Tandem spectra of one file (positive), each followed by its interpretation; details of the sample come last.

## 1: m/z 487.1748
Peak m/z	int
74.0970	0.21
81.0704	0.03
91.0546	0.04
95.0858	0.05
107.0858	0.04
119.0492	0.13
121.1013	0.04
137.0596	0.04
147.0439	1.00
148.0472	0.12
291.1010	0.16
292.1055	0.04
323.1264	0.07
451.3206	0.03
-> C29H27O7+; most likely C29H26O7 as [M+H]+. No structure assigned. Retention 7.5 min.
Annotated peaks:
  95.0858 = C7H11+
  107.0858 = C8H11+
  119.0492 = C8H7O+
  137.0596 = C8H9O2+
  147.0439 = C9H7O2+
  291.1010 = C19H15O3+

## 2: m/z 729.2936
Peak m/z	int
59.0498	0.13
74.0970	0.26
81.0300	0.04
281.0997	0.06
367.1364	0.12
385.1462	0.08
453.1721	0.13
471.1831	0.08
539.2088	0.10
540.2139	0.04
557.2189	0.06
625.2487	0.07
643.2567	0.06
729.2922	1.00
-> C32H50NaO17+; most likely C32H50O17 as [M+Na]+. No structure assigned. Class: Carboxylic acids and derivatives. A better scan would help confirm this. Retention 7.6 min.
Ranked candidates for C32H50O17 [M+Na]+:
  CC(O)CC(=O)OC(C)CC(=O)OC(C)CC(=O)OC(C)CC(=O)OC(C)CC(=O)OC(C)CC(=O)OC(C)CC(=O)OC(C)CC(=O)O (in silico), p=0.19
  not listed, p=0.81
Annotated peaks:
  59.0498 = C3H7O+
  281.0997 = C12H18NaO6+
  367.1364 = C16H24NaO8+
  385.1462 = C16H26NaO9+
  453.1721 = C20H30NaO10+
  471.1831 = C20H32NaO11+
  539.2088 = C24H36NaO12+
  643.2567 = C28H44NaO15+
  729.2922 = precursor

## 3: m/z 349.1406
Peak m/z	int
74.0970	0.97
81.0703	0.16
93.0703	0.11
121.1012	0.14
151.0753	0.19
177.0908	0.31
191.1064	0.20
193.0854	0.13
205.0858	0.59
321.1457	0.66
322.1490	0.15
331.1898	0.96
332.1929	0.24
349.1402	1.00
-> The ion is C20H22NaO4+. Another ion of the same compound would help confirm this. Retention 7.5 min.
Annotated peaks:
  81.0703 = C6H9+
  93.0703 = C7H9+
  151.0753 = C9H11O2+
  177.0908 = C11H13O2+
  191.1064 = C12H15O2+
  193.0854 = C11H13O3+
  205.0858 = C12H13O3+
  321.1457 = C19H22NaO3+
  349.1402 = precursor

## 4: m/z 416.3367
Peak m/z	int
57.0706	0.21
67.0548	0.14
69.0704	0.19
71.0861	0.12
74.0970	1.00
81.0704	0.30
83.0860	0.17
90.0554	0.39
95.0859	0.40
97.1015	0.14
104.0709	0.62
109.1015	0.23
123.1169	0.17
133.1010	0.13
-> Ion formula probably C23H46NO5+. Retention 7.9 min.
Annotated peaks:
  57.0706 = C4H9+
  67.0548 = C5H7+
  69.0704 = C5H9+
  71.0861 = C5H11+
  81.0704 = C6H9+
  83.0860 = C6H11+
  95.0859 = C7H11+
  97.1015 = C7H13+
  109.1015 = C8H13+
  123.1169 = C9H15+

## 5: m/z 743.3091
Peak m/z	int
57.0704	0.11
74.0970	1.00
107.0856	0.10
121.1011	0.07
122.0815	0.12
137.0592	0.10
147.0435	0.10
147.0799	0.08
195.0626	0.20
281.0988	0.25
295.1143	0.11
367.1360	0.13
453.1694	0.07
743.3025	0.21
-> The ion is C33H52NaO17+. A better scan would help confirm this. Retention 8.0 min.

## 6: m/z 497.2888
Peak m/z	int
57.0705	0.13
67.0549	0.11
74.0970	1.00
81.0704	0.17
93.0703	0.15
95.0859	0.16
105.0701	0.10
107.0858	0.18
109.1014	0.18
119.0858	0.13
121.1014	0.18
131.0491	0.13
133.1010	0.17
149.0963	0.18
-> Fragments with one fitting formula: 119.0858 C9H11+, 109.1014 C8H13+, 107.0858 C8H11+, 105.0701 C8H9+, 95.0859 C7H11+, 93.0703 C7H9+, 81.0704 C6H9+. Formula: undetermined. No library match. Retention 7.7 min.

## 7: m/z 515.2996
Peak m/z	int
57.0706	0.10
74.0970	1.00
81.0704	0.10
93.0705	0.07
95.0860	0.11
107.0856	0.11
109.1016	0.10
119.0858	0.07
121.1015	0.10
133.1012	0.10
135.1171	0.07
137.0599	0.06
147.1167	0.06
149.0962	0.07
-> Ion formula probably C30H43O7+. Some main peaks are unassigned, so the spectrum may be mixed. Retention 7.6 min.

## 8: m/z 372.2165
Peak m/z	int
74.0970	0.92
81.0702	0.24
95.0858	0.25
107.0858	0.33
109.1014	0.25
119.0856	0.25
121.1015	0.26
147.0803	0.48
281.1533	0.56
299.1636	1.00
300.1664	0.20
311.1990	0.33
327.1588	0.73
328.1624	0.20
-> Ion formula probably C22H30NO4+. Retention 7.5 min.
Annotated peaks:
  74.0970 = C4H12N+
  81.0702 = C6H9+
  95.0858 = C7H11+
  107.0858 = C8H11+
  109.1014 = C8H13+
  119.0856 = C9H11+
  147.0803 = C10H11O+
  281.1533 = C19H21O2+
  299.1636 = C19H23O3+
  327.1588 = C20H23O4+

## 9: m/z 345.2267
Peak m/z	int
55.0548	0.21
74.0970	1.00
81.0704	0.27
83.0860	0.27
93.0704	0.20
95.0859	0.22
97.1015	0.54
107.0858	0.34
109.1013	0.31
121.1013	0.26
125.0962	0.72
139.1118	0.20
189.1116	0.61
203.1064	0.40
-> C18H33O6+; most likely C18H32O6 as [M+H]+. No structure assigned. Retention 7.6 min.
Annotated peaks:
  55.0548 = C4H7+
  81.0704 = C6H9+
  83.0860 = C6H11+
  93.0704 = C7H9+
  95.0859 = C7H11+
  97.1015 = C7H13+
  107.0858 = C8H11+
  109.1013 = C8H13+
  125.0962 = C8H13O+
  139.1118 = C9H15O+
  189.1116 = C9H17O4+

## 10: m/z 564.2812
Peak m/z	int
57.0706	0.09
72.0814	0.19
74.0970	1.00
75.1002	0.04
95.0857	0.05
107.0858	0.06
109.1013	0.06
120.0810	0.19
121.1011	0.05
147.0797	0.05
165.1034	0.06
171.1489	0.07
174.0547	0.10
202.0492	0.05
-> Fragments with one fitting formula: 171.1489 C9H19N2O+, 120.0810 C8H10N+, 109.1013 C8H13+, 107.0858 C8H11+, 95.0857 C7H11+. Possible markers: 120.0810 (phenylalanine immonium). Formula: undetermined. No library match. Retention 7.4 min.

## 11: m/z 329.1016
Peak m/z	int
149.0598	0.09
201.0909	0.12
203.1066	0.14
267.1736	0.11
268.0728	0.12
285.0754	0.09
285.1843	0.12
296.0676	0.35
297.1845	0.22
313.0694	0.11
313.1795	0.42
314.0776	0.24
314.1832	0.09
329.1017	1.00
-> C18H17O6+; most likely C18H16O6 as [M+H]+. No structure assigned. Retention 8.0 min.

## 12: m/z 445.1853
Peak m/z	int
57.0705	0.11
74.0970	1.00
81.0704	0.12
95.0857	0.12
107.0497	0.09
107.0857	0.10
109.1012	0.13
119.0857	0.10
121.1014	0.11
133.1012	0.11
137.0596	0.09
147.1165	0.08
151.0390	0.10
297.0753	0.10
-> Fragments with one fitting formula: 119.0857 C9H11+, 109.1012 C8H13+, 107.0857 C8H11+, 107.0497 C7H7O+, 95.0857 C7H11+. Formula: undetermined. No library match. Retention 7.8 min.

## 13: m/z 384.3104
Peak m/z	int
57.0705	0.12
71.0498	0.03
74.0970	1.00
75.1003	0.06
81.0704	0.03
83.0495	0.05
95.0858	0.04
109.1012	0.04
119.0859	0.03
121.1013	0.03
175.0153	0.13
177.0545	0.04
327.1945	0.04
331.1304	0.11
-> Ion formula probably C22H42NO4+. Retention 7.7 min.
Annotated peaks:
  57.0705 = C4H9+
  74.0970 = C4H12N+
  83.0495 = C5H7O+
  95.0858 = C7H11+

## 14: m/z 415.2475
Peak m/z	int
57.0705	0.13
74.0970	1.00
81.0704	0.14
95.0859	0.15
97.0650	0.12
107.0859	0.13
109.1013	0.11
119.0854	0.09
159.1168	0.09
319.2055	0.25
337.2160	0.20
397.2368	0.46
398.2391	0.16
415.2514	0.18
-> C25H35O5+; most likely C25H34O5 as [M+H]+. No structure assigned. Retention 7.4 min.
Annotated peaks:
  57.0705 = C4H9+
  81.0704 = C6H9+
  95.0859 = C7H11+
  97.0650 = C6H9O+
  107.0859 = C8H11+
  109.1013 = C8H13+
  119.0854 = C9H11+
  319.2055 = C23H27O+
  337.2160 = C23H29O2+
  397.2368 = C25H33O4+
  415.2514 = precursor

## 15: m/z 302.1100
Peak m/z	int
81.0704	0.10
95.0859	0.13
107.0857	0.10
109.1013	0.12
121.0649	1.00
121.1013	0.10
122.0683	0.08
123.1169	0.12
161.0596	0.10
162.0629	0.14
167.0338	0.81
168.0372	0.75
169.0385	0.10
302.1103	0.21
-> Fragments with one fitting formula: 123.1169 C9H15+, 121.0649 C8H9O+, 109.1013 C8H13+, 107.0857 C8H11+, 95.0859 C7H11+, 81.0704 C6H9+. Formula: undetermined. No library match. Retention 8.0 min.

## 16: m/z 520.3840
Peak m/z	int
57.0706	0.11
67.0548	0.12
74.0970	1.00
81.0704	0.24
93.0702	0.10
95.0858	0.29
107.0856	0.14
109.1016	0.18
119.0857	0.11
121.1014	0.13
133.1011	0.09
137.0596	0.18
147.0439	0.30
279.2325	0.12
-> The ion is C27H54NO8+. A better scan would help confirm this. Retention 7.5 min.
Annotated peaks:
  57.0706 = C4H9+
  67.0548 = C5H7+
  81.0704 = C6H9+
  93.0702 = C7H9+
  95.0858 = C7H11+
  107.0856 = C8H11+
  109.1016 = C8H13+
  119.0857 = C9H11+
  137.0596 = C8H9O2+
  147.0439 = C9H7O2+
  279.2325 = C18H31O2+

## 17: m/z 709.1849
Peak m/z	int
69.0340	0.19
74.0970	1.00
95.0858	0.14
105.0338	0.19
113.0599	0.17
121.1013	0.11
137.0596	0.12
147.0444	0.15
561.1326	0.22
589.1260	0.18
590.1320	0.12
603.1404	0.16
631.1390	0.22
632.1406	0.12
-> Mass differences fit C6H6 to 631.1390. Fragments with one fitting formula: 113.0599 C6H9O2+, 95.0858 C7H11+. Formula: undetermined. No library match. Retention 8.1 min.

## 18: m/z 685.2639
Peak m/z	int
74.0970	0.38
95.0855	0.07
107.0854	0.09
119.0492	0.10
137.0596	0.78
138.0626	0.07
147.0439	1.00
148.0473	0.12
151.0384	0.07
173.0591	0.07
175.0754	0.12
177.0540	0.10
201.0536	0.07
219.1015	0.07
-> Ion formula probably C39H41O11+. Retention 7.4 min.
Annotated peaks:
  95.0855 = C7H11+
  107.0854 = C8H11+
  119.0492 = C8H7O+
  137.0596 = C8H9O2+
  147.0439 = C9H7O2+
  151.0384 = C8H7O3+
  173.0591 = C11H9O2+
  175.0754 = C11H11O2+
  177.0540 = C10H9O3+
  219.1015 = C13H15O3+

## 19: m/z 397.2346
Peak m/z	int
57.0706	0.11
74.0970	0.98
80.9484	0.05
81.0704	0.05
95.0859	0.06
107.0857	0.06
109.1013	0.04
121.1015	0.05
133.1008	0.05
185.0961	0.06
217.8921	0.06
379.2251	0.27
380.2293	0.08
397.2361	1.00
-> Ion formula probably C23H34NaO4+. Another ion of the same compound would help confirm this. Retention 7.3 min.

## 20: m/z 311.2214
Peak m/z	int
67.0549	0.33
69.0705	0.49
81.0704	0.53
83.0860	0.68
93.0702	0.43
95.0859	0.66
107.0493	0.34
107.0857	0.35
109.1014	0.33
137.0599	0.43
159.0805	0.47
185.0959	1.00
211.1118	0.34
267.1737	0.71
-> Ion formula probably C18H31O4+. Retention 7.5 min.
Annotated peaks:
  67.0549 = C5H7+
  69.0705 = C5H9+
  81.0704 = C6H9+
  83.0860 = C6H11+
  93.0702 = C7H9+
  95.0859 = C7H11+
  107.0493 = C7H7O+
  107.0857 = C8H11+
  109.1014 = C8H13+
  137.0599 = C8H9O2+
  159.0805 = C11H11O+

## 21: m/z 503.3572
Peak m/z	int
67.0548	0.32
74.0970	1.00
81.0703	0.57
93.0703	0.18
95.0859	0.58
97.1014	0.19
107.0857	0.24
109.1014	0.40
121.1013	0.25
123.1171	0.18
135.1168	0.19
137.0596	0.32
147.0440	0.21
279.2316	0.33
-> Ion formula probably C27H51O8+. Another ion of the same compound would help confirm this. Retention 7.5 min.
Annotated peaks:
  67.0548 = C5H7+
  81.0703 = C6H9+
  93.0703 = C7H9+
  95.0859 = C7H11+
  97.1014 = C7H13+
  107.0857 = C8H11+
  109.1014 = C8H13+
  123.1171 = C9H15+
  137.0596 = C8H9O2+
  147.0440 = C9H7O2+
  279.2316 = C18H31O2+

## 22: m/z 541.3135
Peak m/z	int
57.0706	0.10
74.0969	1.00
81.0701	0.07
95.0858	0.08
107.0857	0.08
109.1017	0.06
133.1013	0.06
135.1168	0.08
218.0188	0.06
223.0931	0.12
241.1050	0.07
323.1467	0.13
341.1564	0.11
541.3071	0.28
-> Fragments with one fitting formula: 109.1017 C8H13+, 107.0857 C8H11+, 95.0858 C7H11+, 81.0701 C6H9+. Formula: undetermined. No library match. Retention 8.1 min.

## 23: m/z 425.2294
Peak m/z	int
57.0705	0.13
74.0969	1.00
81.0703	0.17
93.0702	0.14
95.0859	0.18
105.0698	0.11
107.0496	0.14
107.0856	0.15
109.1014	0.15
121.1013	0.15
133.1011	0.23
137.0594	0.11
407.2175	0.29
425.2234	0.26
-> Ion formula probably C24H34NaO5+. Another ion of the same compound would help confirm this. Retention 8.0 min.
Annotated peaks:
  57.0705 = C4H9+
  81.0703 = C6H9+
  93.0702 = C7H9+
  95.0859 = C7H11+
  105.0698 = C8H9+
  107.0496 = C7H7O+
  107.0856 = C8H11+
  109.1014 = C8H13+
  137.0594 = C8H9O2+

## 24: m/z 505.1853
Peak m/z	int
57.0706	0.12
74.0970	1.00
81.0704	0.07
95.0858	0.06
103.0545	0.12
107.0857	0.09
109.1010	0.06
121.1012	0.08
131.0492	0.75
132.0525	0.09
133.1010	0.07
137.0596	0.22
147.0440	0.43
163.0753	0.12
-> The ion is C29H29O8+. Another ion of the same compound would help confirm this. Retention 7.9 min.
Annotated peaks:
  57.0706 = C4H9+
  81.0704 = C6H9+
  95.0858 = C7H11+
  103.0545 = C8H7+
  107.0857 = C8H11+
  109.1010 = C8H13+
  131.0492 = C9H7O+
  137.0596 = C8H9O2+
  147.0440 = C9H7O2+
  163.0753 = C10H11O2+

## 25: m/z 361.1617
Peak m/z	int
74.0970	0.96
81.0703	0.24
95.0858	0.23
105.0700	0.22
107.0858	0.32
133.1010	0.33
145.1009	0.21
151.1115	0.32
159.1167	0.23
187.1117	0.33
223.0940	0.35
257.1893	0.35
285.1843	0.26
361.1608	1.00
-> C18H26NaO6+; most likely C18H26O6 as [M+Na]+. No structure assigned. Another ion of the same compound would help confirm this. Retention 7.5 min.
Annotated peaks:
  81.0703 = C6H9+
  95.0858 = C7H11+
  105.0700 = C8H9+
  107.0858 = C8H11+
  151.1115 = C10H15O+
  187.1117 = C13H15O+
  223.0940 = C10H16NaO4+
  361.1608 = precursor

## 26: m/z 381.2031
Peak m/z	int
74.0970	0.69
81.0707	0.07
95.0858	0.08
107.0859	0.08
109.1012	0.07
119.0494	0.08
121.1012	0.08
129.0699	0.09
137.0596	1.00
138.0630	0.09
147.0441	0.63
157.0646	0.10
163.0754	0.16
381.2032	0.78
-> C22H30NaO4+; most likely C22H30O4 as [M+Na]+. No structure assigned. Another ion of the same compound would help confirm this. Retention 7.6 min.
Annotated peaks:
  81.0707 = C6H9+
  95.0858 = C7H11+
  107.0859 = C8H11+
  109.1012 = C8H13+
  119.0494 = C8H7O+
  129.0699 = C10H9+
  137.0596 = C8H9O2+
  147.0441 = C9H7O2+
  157.0646 = C11H9O+
  163.0754 = C10H11O2+
  381.2032 = precursor

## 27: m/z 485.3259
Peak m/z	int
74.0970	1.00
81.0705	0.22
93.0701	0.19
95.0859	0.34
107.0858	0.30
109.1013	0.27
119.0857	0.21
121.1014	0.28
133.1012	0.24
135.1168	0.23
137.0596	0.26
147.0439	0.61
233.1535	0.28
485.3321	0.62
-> Fragments with one fitting formula: 119.0857 C9H11+, 109.1013 C8H13+, 107.0858 C8H11+, 95.0859 C7H11+, 93.0701 C7H9+. Formula: undetermined. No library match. Retention 8.0 min.

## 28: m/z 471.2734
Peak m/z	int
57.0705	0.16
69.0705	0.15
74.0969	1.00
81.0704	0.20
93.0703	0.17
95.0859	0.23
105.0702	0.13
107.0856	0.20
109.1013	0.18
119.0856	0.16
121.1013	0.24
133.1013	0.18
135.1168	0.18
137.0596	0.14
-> Ion formula probably C26H40NaO6+. Retention 8.0 min.
Annotated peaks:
  57.0705 = C4H9+
  69.0705 = C5H9+
  81.0704 = C6H9+
  93.0703 = C7H9+
  95.0859 = C7H11+
  105.0702 = C8H9+
  107.0856 = C8H11+
  109.1013 = C8H13+
  119.0856 = C9H11+
  137.0596 = C8H9O2+

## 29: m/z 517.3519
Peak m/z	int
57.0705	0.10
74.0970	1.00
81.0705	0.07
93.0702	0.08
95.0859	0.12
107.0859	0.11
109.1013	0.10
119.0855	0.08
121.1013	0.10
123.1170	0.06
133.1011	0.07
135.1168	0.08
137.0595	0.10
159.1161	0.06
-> Ion formula probably C31H49O6+. Some main peaks are unassigned, so the spectrum may be mixed. Retention 8.0 min.

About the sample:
Source given for the study: environmental samples
Mass spectrometer: Q Exactive HF
Preparation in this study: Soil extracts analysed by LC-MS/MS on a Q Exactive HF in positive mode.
Method: positive mode LC-MS/MS, Q Exactive HF
Setting: forest
Material: forest soil
Title: Tuebingen Forest Soil Meta-Metabolome
Repository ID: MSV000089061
